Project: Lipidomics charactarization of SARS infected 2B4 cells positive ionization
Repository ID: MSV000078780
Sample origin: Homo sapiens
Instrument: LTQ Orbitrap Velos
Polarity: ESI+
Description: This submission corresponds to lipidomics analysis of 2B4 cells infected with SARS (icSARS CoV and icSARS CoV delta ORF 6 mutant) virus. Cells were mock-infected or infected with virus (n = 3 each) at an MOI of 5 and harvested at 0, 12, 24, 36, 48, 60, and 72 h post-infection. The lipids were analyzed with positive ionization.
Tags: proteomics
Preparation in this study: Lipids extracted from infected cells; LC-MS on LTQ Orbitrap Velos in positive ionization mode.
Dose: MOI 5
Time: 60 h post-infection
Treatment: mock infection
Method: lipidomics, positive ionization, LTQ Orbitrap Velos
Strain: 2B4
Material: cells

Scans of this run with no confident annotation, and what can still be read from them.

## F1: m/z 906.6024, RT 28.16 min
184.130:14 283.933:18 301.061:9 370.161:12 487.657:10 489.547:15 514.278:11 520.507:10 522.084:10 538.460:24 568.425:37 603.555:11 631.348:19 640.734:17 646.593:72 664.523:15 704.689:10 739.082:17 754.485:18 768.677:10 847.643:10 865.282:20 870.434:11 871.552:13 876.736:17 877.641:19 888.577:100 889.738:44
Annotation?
Tentative composition C47H89NO13P+. Another ion of the same compound would help confirm this.

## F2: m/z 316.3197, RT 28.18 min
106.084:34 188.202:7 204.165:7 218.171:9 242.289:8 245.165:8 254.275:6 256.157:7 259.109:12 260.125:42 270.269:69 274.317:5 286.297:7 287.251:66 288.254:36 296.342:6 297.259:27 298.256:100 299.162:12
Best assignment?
Tentative composition C19H42NO2+.

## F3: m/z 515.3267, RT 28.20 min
124.153:4 129.963:4 307.089:3 347.140:15[C19H24O4P+] 403.202:100[C23H32O4P+] 417.217:10[C24H34O4P+] 459.264:81[C27H40O4P+] 465.237:5 515.328:11[C31H48O4P+ precursor]
Annotation?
Likely formula C31H47O4P ([M+H]+, ion C31H48O4P+). (p = 0.84)

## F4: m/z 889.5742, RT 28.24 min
282.973:29 283.951:13 284.939:8 505.273:3 583.437:3 605.498:5[C34H69O8+] 606.629:5 607.557:19 627.550:9[C45H71O+] 628.593:10 629.559:100[C38H78O4P+] 647.662:5 853.717:4 871.589:22 872.454:7
Annotation?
Likely the lipid PI 38:3 (C47H85O13P, [M+H]+). This scan alone may not settle the call. (p = 0.70)

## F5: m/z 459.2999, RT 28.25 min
235.051:8[C12H12O3P+] 291.078:4 291.113:49[C16H20O3P+] 347.175:100[C20H28O3P+] 361.156:9 403.204:42 417.218:4 459.301:53[C28H44O3P+ precursor]
What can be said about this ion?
Likely formula C28H43O3P ([M+H]+, ion C28H44O3P+). (p = 0.80).
Structure candidates for C28H43O3P [M+H]+, most likely first: bis(2,4-ditert-butylphenyl) hydrogen phosphite, CC(C)(C)c1ccc(OP(O)Oc2ccc(C(C)(C)C)cc2C(C)(C)C)c(C(C)(C)C)c1 0.24; CC(C)(C)CC(C)(C)c1ccc(OP(O)Oc2ccc(C(C)(C)CC(C)(C)C)cc2)cc1 0.05; bis(3,4-ditert-butylphenyl) hydrogen phosphite, CC(C)(C)c1ccc(OP(O)Oc2ccc(C(C)(C)C)c(C(C)(C)C)c2)cc1C(C)(C)C 0.05; bis(4-tert-butylphenyl) 2-ethylhexyl phosphite, CCCCC(CC)COP(Oc1ccc(C(C)(C)C)cc1)Oc1ccc(C(C)(C)C)cc1 0.04; bis(2,6-ditert-butylphenyl) hydrogen phosphite, CC(C)(C)c1cccc(C(C)(C)C)c1OP(O)Oc1c(C(C)(C)C)cccc1C(C)(C)C 0.04; other 0.58

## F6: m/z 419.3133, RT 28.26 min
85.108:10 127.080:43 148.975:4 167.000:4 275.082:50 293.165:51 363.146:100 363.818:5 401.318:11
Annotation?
The ion is C26H43O4+. This scan alone may not settle the call. Much of the strong signal is not assigned to this ion.

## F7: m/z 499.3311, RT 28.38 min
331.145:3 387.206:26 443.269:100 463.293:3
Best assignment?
Mass differences fit C4H8 to 443.269. Candidate ion formulas, none certain: C31H48O3P+, score 0.11. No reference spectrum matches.

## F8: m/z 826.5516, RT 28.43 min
91.054:3 93.069:3 95.085:8[C7H11+] 102.055:11[C4H8NO2+] 105.069:4 109.101:5[C8H13+] 119.085:5[C9H11+] 133.100:5[C10H13+] 184.072:100[C5H15NO4P+] 203.178:7[C15H23+] 341.303:45[C21H41O3+] 627.531:19[C41H71O4+]
Annotation?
Likely formula C45H80NO10P ([M+H]+, ion C45H81NO10P+). This scan alone may not settle the call. (p = 0.79).
Structure candidates for C45H80NO10P [M+H]+, most likely first: CCCCCC=CCC=CCC=CCC=CCCCC(=O)OC(COC(=O)CCCCCCCCCCCCCCCCC)COP(=O)(O)OCCNCC(=O)O 0.18; other 0.82

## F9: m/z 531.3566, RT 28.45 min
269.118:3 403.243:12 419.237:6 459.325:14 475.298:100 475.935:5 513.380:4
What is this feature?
Tentative composition C32H52O4P+. This scan alone may not settle the call.

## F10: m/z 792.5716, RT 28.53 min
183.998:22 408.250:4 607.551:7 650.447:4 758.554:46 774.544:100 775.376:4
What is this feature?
Tentative composition C42H83NO10P+. This scan alone may not settle the call.

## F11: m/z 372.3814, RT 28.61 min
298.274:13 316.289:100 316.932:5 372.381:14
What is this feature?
The ion is C23H50NO2+. This scan alone may not settle the call. Much of the strong signal is not assigned to this ion.

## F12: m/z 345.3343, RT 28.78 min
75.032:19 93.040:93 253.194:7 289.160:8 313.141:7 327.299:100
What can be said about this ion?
Tentative composition C21H45O3+. This scan alone may not settle the call. Much of the strong signal is not assigned to this ion.

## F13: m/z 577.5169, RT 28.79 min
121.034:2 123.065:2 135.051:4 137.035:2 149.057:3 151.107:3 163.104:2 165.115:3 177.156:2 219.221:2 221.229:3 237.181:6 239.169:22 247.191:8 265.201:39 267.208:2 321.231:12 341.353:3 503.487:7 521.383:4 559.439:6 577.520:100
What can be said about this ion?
The ion is C37H69O4+. This scan alone may not settle the call.

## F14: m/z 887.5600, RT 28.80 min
282.947:98[C6H4O11P+] 510.336:3 511.392:4 603.277:3 605.537:42 627.524:100 645.591:6 869.693:6
What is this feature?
Tentative composition C47H84O13P+. Another ion of the same compound would help confirm this. (p = 0.64)

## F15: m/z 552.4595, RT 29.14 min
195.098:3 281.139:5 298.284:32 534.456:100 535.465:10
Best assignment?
Tentative composition C33H62NO5+. This scan alone may not settle the call.

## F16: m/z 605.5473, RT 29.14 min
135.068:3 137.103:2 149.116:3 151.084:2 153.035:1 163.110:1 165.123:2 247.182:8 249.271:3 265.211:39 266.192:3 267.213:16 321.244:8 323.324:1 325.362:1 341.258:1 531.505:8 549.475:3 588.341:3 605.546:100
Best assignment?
The ion is C39H73O4+. This scan alone may not settle the call.

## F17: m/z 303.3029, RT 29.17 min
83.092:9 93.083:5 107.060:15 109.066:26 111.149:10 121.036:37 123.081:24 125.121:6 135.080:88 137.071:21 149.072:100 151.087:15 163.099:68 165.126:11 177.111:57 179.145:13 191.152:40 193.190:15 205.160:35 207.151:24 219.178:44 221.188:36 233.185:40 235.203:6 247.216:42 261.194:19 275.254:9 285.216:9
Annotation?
The ion is C22H39+. This scan alone may not settle the call. Much of the strong signal is not assigned to this ion.

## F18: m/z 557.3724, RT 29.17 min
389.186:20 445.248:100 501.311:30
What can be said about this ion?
Mass differences fit C4H8 to 501.311. Candidate ion formulas, none certain: C34H54O4P+, score 0.41. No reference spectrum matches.

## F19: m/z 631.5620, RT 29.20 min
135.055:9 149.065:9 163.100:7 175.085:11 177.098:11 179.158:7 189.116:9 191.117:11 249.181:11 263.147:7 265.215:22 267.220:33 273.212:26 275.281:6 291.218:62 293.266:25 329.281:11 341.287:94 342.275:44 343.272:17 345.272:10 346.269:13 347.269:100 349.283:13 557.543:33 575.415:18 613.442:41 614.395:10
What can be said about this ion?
Tentative composition C41H75O4+. This scan alone may not settle the call.
